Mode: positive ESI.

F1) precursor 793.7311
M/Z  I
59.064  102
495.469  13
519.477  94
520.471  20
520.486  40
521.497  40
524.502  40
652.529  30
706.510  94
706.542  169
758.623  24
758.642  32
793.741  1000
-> Ion formula probably C49H97N2O5+. Another ion of the same compound would help confirm this. Elutes at 611 s.

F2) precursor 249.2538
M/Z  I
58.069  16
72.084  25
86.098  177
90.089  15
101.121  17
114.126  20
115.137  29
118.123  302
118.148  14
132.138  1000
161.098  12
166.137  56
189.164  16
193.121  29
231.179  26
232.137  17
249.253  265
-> By mass alone: 132.138 C7H18NO+, 118.123 C6H16NO+. Elutes at 603 s.

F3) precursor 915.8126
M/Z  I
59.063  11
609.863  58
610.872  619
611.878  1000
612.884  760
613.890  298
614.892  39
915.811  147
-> Ion formula probably C57H107N2O6+. Another ion of the same compound would help confirm this. Much of the strong signal is not assigned to this ion. Elutes at 622 s.

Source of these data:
Source: Homo sapiens
This injection: material: cultured cells; strain: GSC 8-11; genotype: scrambled shRNA control
Dataset: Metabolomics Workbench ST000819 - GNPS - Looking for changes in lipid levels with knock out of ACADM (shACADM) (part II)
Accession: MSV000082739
